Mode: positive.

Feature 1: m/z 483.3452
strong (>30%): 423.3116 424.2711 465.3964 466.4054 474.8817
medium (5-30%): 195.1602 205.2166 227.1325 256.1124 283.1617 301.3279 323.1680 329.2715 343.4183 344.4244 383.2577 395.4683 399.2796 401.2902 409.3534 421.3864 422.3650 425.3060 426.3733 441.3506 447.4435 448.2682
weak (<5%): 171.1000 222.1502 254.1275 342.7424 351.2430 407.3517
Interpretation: Best ion formula, uncertain: C29H48NaO4+. This scan alone may not settle the call. RT 79.0 min.

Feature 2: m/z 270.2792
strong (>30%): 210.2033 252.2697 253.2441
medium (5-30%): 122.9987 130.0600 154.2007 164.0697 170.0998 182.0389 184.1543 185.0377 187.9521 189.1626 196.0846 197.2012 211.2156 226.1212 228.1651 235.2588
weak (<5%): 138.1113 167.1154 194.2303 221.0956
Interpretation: Ion C17H36NO+, likely [M+H]+ of C17H35NO; structure open. Much of the strong signal is not assigned to this ion. RT 79.0 min.

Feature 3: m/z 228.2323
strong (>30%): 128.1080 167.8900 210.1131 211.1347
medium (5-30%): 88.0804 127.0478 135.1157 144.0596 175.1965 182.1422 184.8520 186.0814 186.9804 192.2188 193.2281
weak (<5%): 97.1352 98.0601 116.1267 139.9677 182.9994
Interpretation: Best ion formula, uncertain: C14H30NO+. Much of the strong signal is not assigned to this ion. RT 79.1 min.

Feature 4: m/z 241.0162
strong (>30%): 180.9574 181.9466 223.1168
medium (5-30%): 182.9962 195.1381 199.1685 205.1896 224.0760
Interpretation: Likely inorganic or metal-containing ion. Estimated probability 0.80. RT 79.1 min.

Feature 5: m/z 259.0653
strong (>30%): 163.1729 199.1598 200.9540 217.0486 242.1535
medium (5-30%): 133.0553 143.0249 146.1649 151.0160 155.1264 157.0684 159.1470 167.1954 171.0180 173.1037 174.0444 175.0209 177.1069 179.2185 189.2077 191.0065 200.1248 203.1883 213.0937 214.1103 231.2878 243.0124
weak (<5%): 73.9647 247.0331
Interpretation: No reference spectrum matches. Formula: undetermined. RT 79.2 min.

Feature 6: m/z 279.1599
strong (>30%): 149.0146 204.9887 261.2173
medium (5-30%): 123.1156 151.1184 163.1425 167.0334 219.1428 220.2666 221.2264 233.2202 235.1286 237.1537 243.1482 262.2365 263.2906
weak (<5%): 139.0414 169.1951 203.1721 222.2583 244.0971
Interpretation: Composition C16H23O4+; not identified further. This scan alone may not settle the call. Much of the strong signal is not assigned to this ion. RT 79.2 min.

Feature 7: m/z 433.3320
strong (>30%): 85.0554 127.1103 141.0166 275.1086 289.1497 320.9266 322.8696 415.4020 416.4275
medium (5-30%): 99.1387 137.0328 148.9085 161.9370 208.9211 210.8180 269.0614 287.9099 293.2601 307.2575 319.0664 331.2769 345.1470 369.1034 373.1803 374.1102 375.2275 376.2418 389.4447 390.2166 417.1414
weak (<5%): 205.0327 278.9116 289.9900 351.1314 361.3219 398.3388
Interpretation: Best ion formula, uncertain: C27H45O4+. This scan alone may not settle the call. Much of the strong signal is not assigned to this ion. RT 79.4 min.

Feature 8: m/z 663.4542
strong (>30%): 495.2670 [C30H40O4P+ loss of C12H24] 551.3302 [C34H48O4P+ loss of C8H16]
medium (5-30%): 439.2041 [C26H32O4P+] 607.3925 [C38H56O4P+ loss of C4H8]
Interpretation: Tentatively Tris(2,4-di-tert-butylphenyl)phosphate, CC(C)(C)c1ccc(OP(=O)(Oc2ccc(C(C)(C)C)cc2C(C)(C)C)Oc2ccc(C(C)(C)C)cc2C(C)(C)C)c(C(C)(C)C)c1 (C42H63O4P, [M+H]+). Likely class: Organic phosphoric acids and derivatives. Estimated probability 0.54. RT 79.5 min.
Chance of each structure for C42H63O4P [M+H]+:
- 54% Tris(2,4-di-tert-butylphenyl)phosphate, CC(C)(C)c1ccc(OP(=O)(Oc2ccc(C(C)(C)C)cc2C(C)(C)C)Oc2ccc(C(C)(C)C)cc2C(C)(C)C)c(C(C)(C)C)c1
- 4% tris(3,5-ditert-butylphenyl) phosphate, CC(C)(C)c1cc(OP(=O)(Oc2cc(C(C)(C)C)cc(C(C)(C)C)c2)Oc2cc(C(C)(C)C)cc(C(C)(C)C)c2)cc(C(C)(C)C)c1
- 42% none of these

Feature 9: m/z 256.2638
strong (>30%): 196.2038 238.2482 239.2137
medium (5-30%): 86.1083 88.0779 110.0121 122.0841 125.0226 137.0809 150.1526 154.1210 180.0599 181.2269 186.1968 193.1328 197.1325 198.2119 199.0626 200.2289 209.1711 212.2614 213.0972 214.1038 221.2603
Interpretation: Best ion formula, uncertain: C16H34NO+. Much of the strong signal is not assigned to this ion. RT 79.5 min.

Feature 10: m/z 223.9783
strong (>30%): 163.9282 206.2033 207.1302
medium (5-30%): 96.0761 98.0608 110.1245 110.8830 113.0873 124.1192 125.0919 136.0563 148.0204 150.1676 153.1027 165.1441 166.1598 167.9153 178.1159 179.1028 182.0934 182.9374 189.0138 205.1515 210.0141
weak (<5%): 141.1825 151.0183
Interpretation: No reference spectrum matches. Formula: undetermined. RT 79.6 min.

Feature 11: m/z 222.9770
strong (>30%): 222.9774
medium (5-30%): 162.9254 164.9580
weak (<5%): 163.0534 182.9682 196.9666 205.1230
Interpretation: Likely inorganic or metal-containing ion. Estimated probability 0.80. RT 79.6 min.

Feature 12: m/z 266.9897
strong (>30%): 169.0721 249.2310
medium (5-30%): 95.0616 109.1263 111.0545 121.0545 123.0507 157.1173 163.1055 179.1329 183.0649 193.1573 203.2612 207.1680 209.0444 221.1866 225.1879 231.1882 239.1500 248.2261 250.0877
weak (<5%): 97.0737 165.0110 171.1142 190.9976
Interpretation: Likely inorganic or metal-containing ion. This scan alone may not settle the call. Estimated probability 0.78. RT 79.6 min.

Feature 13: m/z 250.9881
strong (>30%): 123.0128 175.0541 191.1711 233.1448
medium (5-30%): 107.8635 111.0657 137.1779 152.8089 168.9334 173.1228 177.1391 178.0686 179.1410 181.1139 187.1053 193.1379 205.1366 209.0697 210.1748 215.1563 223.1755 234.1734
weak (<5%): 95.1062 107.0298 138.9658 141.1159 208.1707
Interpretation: Likely inorganic or metal-containing ion. This scan alone may not settle the call. Estimated probability 0.78. RT 79.7 min.

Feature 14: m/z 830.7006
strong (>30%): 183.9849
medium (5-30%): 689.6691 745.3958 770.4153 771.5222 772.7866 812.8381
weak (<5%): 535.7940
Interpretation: Best ion formula, uncertain: C48H97NO7P+. This scan alone may not settle the call. Much of the strong signal is not assigned to this ion. RT 79.7 min.

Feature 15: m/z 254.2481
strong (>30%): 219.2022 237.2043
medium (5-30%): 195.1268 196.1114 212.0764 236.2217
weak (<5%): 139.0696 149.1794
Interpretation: Composition C16H32NO+; not identified further. This scan alone may not settle the call. Much of the strong signal is not assigned to this ion. RT 79.7 min.

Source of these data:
Source: Homo sapiens
MS platform: LTQ Orbitrap Velos
Run details: material: Calu-3 2B4 cells; time: 3 hours; treatment: icMERS-CoV infection; method: lipidomics, positive mode
Dataset: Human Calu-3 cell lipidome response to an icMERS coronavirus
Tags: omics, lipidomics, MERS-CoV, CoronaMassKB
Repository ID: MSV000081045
